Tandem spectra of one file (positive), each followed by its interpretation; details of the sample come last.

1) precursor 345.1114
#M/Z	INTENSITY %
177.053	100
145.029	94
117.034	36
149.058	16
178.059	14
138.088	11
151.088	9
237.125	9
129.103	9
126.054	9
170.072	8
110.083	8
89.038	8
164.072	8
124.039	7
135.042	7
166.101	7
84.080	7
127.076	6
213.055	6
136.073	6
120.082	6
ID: Ion formula probably C19H18FO5+. This scan alone may not settle the call. tR 2.8 min.

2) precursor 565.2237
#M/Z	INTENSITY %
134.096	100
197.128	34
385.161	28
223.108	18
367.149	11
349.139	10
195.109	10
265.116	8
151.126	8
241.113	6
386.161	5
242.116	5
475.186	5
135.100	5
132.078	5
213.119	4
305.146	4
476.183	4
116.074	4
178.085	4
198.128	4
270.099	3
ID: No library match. Formula: undetermined. Precursor loses C6H12O6 to 385.161. Fragments with one fitting formula: 134.096 C9H12N+. tR 2.7 min.

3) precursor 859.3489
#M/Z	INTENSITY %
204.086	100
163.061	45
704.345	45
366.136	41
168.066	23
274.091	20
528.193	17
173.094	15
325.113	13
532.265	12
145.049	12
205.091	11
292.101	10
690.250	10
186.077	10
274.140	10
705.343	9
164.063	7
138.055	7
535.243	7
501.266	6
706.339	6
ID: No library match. Formula: undetermined. Fragments with one fitting formula: 168.066 C8H10NO3+, 145.049 C6H9O4+, 138.055 C7H8NO2+. tR 2.5 min.

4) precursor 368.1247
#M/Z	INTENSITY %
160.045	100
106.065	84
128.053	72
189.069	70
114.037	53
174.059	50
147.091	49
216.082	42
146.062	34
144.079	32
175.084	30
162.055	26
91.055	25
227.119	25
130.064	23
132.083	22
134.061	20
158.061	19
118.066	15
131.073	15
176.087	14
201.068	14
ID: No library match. Formula: undetermined. Fragments with one fitting formula: 147.091 C9H11N2+, 106.065 C7H8N+. tR 2.5 min.

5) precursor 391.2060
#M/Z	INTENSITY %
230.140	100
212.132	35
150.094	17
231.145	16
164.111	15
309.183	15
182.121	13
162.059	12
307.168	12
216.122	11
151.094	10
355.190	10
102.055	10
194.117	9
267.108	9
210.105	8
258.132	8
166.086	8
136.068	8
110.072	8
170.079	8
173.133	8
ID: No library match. Formula: undetermined. Fragments with one fitting formula: 166.086 C9H12NO2+, 102.055 C4H8NO2+. tR 2.7 min.

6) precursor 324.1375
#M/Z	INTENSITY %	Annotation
106.066	100	C7H8N+ (piece *C(N)c1ccccc1)
114.037	51	C5H8NS+
160.043	51	C6H10NO2S+ (piece *C1NC(C(=O)O)C(C)(C)S1)
128.053	39	C6H10NS+ (loss of C9H12N2O3)
147.091	33	C9H11N2+ (loss of C6H11NO3S)
91.055	29	C7H7+ benzyl/tropylium
174.057	25
132.081	22	C9H10N+ (loss of C6H12N2O3S)
118.064	15	C8H8N+
175.087	15	C10H11N2O+ (loss of C5H11NO2S)
189.067	13
144.080	11	C10H10N+ (loss of C5H12N2O3S)
216.082	11
134.059	11
117.060	10
146.060	10	C9H8NO+ (loss of C6H14N2O2S)
201.062	10
100.041	10
115.054	10	C9H7+
183.105	9
121.014	9
158.062	9
ID: [M+H]+ of C15H21N3O3S, probably CC1(C)SC(CNC(=O)C(N)c2ccccc2)NC1C(=O)O. Confidence 0.75. tR 2.6 min.
Structure candidates for C15H21N3O3S [M+H]+, most likely first: CC1(C)SC(CNC(=O)C(N)c2ccccc2)NC1C(=O)O: 0.75 | other: 0.25

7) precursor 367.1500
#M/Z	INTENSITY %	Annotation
146.060	100	C9H8NO+
188.069	57	C11H10NO2+ (loss of C6H13NO5)
144.081	56	C10H10N+
130.065	32	C9H8N+
156.079	21	C11H10N+
132.080	20	C9H10N+
118.064	17	C8H8N+
110.071	15
168.080	15	C12H10N+ (loss of C5H13NO7)
229.098	12
170.060	12	C11H8NO+ (loss of C6H15NO6)
142.067	11
184.073	10
147.063	9
183.093	9
143.075	8
202.082	8
218.066	8	C8H12NO6+ (loss of C9H11NO)
129.068	7
169.082	6
258.114	6
162.057	6
ID: [M+H]+ of C17H22N2O7; best candidate, uncertain: 1-beta-D-Glucopyranosyl-L-tryptophan, NC(Cc1cn(C2OC(CO)C(O)C(O)C2O)c2ccccc12)C(=O)O. Likely class: Nucleoside and nucleotide analogues. Confidence 0.69. tR 2.3 min.
Structure candidates for C17H22N2O7 [M+H]+, most likely first: 1-beta-D-Glucopyranosyl-L-tryptophan, NC(Cc1cn(C2OC(CO)C(O)C(O)C2O)c2ccccc12)C(=O)O: 0.69 | Tryptophan 2-C-mannoside, NC(Cc1c(C2OC(CO)C(O)C(O)C2O)[nH]c2ccccc12)C(=O)O: 0.09 | other: 0.22

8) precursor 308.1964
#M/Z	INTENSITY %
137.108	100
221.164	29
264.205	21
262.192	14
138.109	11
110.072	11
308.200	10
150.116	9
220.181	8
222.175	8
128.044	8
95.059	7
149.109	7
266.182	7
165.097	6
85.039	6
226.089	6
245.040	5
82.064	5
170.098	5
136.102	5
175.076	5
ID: C16H26N3O3+; most likely C16H25N3O3 as [M+H]+. No structure assigned. tR 2.5 min.

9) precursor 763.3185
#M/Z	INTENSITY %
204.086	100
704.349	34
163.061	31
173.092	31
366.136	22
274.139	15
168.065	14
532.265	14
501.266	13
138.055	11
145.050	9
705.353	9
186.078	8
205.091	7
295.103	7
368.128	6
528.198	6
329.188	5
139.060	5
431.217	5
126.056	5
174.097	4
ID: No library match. Formula: undetermined. Fragments with one fitting formula: 168.065 C8H10NO3+, 138.055 C7H8NO2+. tR 2.6 min.

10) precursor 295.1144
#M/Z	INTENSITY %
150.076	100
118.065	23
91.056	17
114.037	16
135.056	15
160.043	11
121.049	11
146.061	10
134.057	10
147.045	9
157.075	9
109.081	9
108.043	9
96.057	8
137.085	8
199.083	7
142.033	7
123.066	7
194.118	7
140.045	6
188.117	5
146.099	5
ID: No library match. Formula: undetermined. Fragments with one fitting formula: 140.045 C5H6N3O2+, 123.066 C5H7N4+, 118.065 C8H8N+. tR 2.9 min.

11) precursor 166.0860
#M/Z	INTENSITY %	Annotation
103.054	100	C8H7+ (loss of CH5NO2)
120.080	34	C8H10N+ (loss of CH2O2)
104.059	14
92.059	9
119.072	5
78.045	5
91.046	4
93.067	4
118.065	4	C8H8N+ (loss of CH4O2)
ID: [M+H]+ of C9H11NO2; best candidate, uncertain: Phenylalanine, NC(Cc1ccccc1)C(=O)O. Confidence 0.66. tR 1.0 min.
Structure candidates for C9H11NO2 [M+H]+, most likely first: Phenylalanine, NC(Cc1ccccc1)C(=O)O: 0.66 | other: 0.34

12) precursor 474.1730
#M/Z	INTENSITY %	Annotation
345.131	100	C15H17N6O4+ (loss of C5H7NO3)
327.121	40
302.124	23	C14H16N5O3+ (loss of C6H8N2O4)
346.134	18
259.119	16	C13H15N4O2+
284.114	14	C14H14N5O2+ (loss of C6H10N2O5)
132.045	14	C8H6NO+
328.123	8
194.069	4
244.106	4
242.092	4
303.129	3
ID: [M+H]+ of C20H23N7O7, probably Folinic acid, Nc1nc(=O)c2c([nH]1)NCC(CNc1ccc(C(=O)NC(CCC(=O)O)C(=O)O)cc1)N2C=O. Confidence 0.75. tR 2.6 min.
Structure candidates for C20H23N7O7 [M+H]+, most likely first: Folinic acid, Nc1nc(=O)c2c([nH]1)NCC(CNc1ccc(C(=O)NC(CCC(=O)O)C(=O)O)cc1)N2C=O: 0.75 | CN1C(=O)c2nc(N)nc(=O)n2CC1CNc1ccc(C(=O)NC(CCC(=O)O)C(=O)O)cc1: 0.05 | 10-Formyltetrahydrofolate, Nc1nc2c(c(=O)[nH]1)NC(CN(C=O)c1ccc(C(=O)NC(CCC(=O)O)C(=O)O)cc1)CN2: 0.03 | other: 0.17

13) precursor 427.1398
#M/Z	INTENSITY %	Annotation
136.062	100	C5H6N5+
144.065	28	C6H10NO3+
177.054	24	C10H9O3+
184.058	14	C6H8N4O3+•
166.087	13	C9H12NO2+
98.059	13	C5H8NO+
97.026	11
116.072	11
233.093	10
162.050	8	C4H8N3O4+
134.026	8	C4H8NO2S+
169.034	7
192.100	7
197.131	7
140.076	7
145.029	7
158.125	7
286.096	7	C10H16N5O3S+ (loss of C6H7NO3)
244.072	7
383.222	7
267.149	6
425.235	6
ID: C16H23N6O6S+; most likely C16H22N6O6S as [M+H]+. No structure assigned. This scan alone may not settle the call. Confidence 0.87. tR 2.6 min.
Structure candidates for C16H22N6O6S [M+H]+, most likely first: CC(=O)NC(CCSCC1OC(n2cnc3c(N)ncnc32)C(O)C1O)C(=O)O (in silico): 0.17 | other: 0.83

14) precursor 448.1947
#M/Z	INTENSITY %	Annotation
259.119	100	C13H15N4O2+ (loss of C6H11N3O4)
302.128	29	C17H14N6+•
162.057	28
284.114	21	C14H14N5O2+ (loss of C5H12N2O4)
277.132	19
202.100	13
120.078	11
230.096	11
86.095	11	C5H12N+
132.043	10	C8H6NO+
260.127	10	C15H18NO3+ (loss of C4H8N6O3)
170.058	10
190.051	9
130.062	9
319.152	9
216.122	8	C10H18NO4+
249.136	8
116.067	8
122.072	7
158.119	7
151.055	7	C12H7+
110.066	7
ID: C19H26N7O6+; most likely C19H25N7O6 as [M+H]+. No structure assigned. This scan alone may not settle the call. Confidence 0.75. tR 2.9 min.
Structure candidates for C19H25N7O6 [M+H]+, most likely first: NC1=NC2NCC(CNc3ccc(C(=O)NC(CCC(=O)O)C(=O)O)cc3)NC2C(=O)N1: 0.42 | other: 0.58

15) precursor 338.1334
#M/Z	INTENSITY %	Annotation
120.081	100	C8H10N+
130.065	45	C9H8N+
146.059	15
235.105	14
148.061	12
218.082	11
178.071	11	C6H12NO5+ (loss of C9H8N2O)
103.057	11
208.085	8
175.121	8
87.044	7	C4H7O2+
120.059	7
204.095	7
98.051	7
132.076	7	C4H10N3O2+
110.077	7
95.063	7
157.132	7
137.072	6
91.058	6
151.982	6
250.202	6
ID: Ion formula probably C15H20N3O6+. This scan alone may not settle the call. Confidence 0.78. tR 2.5 min.

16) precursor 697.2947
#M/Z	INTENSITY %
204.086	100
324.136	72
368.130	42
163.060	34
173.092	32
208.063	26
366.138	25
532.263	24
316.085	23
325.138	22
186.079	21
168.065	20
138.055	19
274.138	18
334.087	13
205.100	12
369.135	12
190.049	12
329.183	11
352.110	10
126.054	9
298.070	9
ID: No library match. Formula: undetermined. Fragments with one fitting formula: 173.092 C7H13N2O3+, 138.055 C7H8NO2+. tR 2.6 min.

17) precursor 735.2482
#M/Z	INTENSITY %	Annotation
324.137	100
307.109	39
175.088	26
325.142	15
368.124	15
278.131	12	C14H20N3OS+
279.118	12
106.064	12	C7H8N+
151.082	11
209.087	11
308.116	9
175.062	8	C8H7N4O+
261.106	8
138.056	8
174.062	8
147.092	7	C9H11N2+
192.070	7
369.129	6
204.088	6
191.080	6
280.125	6
160.041	6
ID: Ion formula probably C32H43N6O10S2+. Confidence 0.89. tR 2.6 min.
Structure candidates for C16H21N3O5S [2M+H]+, most likely first: CC1(C)SC(C(NC(=O)C(N)c2ccccc2)C(=O)O)NC1C(=O)O: 0.30 | other: 0.70

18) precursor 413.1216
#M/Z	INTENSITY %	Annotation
136.061	100
159.095	25	C7H15N2S+
110.074	19
192.069	11	C7H14NO3S+
162.025	10
136.039	10	C7H6NO2+
120.081	9	C8H10N+
137.049	9
157.075	9	C10H9N2+
170.054	9
219.036	9	C5H7N4O6+ (loss of C10H14N2S)
119.039	7
130.062	7
183.029	7
127.031	6
122.072	6
103.053	6	C8H7+
167.027	6	C7H7N2OS+
133.058	6
154.026	6
162.053	5
165.078	5
ID: Ion formula probably C15H21N6O6S+. This scan alone may not settle the call. Confidence 0.69. tR 2.1 min.

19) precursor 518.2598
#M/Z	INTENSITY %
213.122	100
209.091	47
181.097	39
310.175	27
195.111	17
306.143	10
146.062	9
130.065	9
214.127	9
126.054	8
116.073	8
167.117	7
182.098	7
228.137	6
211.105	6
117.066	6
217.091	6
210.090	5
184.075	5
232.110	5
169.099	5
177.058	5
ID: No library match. Formula: undetermined. Fragments with one fitting formula: 167.117 C9H15N2O+, 130.065 C9H8N+, 126.054 C6H8NO2+. tR 2.9 min.

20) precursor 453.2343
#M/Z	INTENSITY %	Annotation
453.234	100	C21H33N4O7+ precursor
348.193	48
304.203	42	C19H28O3+•
177.104	30
365.211	22
282.143	20
411.222	19	C19H31N4O6+ (loss of C2H2O)
306.184	18	C19H22N4+•
366.207	17
238.150	15
179.118	14	C10H15N2O+
409.245	12	C20H33N4O5+ (loss of CO2)
130.085	11
188.069	10	C9H8N4O+•
239.118	10	C15H15N2O+
322.210	9
84.079	9
367.210	9
178.103	9
115.087	8	C5H11N2O+
160.046	8
141.075	8
ID: Ion formula probably C21H33N4O7+. This scan alone may not settle the call. Confidence 0.72. tR 2.9 min.

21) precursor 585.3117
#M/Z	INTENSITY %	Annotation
310.177	100
309.180	91	C16H25N2O4+
213.124	85
230.138	64	C11H20NO4+
212.128	36	C11H18NO3+
248.148	29	C11H22NO5+
291.169	28	C16H23N2O3+
337.171	23	C12H25N4O7+
531.286	20
355.183	19
501.267	19
126.057	18
195.110	18
311.181	15
550.289	15
194.116	15
289.156	14	C19H19N3+•
261.157	14
319.165	13	C17H23N2O4+
549.293	13	C27H41N4O8+ (loss of 2 H2O)
211.143	11	C11H19N2O2+
502.272	11
ID: C27H45N4O10+; most likely C27H44N4O10 as [M+H]+. No structure assigned. This scan alone may not settle the call. Confidence 0.82. tR 2.8 min.
Structure candidates for C27H44N4O10 [M+H]+, most likely first: CC(C)CC(NCC(=O)C(O)C(O)C(O)CO)C(=O)N1CCCC1C(=O)N1CCCC1C(=O)N1CCCC1C(=O)O (in silico): 0.09 | CCC(C)C(NCC(=O)C(O)C(O)C(O)CO)C(=O)N1CCCC1C(=O)N1CCCC1C(=O)N1CCCC1C(=O)O (in silico): 0.03 | other: 0.88

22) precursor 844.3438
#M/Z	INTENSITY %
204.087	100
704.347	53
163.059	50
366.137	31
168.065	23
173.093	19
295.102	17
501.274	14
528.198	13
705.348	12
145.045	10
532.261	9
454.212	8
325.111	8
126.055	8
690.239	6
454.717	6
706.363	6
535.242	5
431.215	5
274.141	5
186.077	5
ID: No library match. Formula: undetermined. Fragments with one fitting formula: 168.065 C8H10NO3+, 126.055 C6H8NO2+. tR 2.5 min.

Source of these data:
Organism: Mus musculus
Mass spectrometer: maXis
Preparation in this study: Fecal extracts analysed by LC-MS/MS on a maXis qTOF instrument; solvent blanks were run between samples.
Method: maXis qTOF, LC-MS/MS
Material: feces
Time: 24 hours
Treatment: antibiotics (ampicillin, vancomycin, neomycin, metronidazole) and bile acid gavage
Project: Antibiotic Mice Gavage Fecal Longitudinal Study
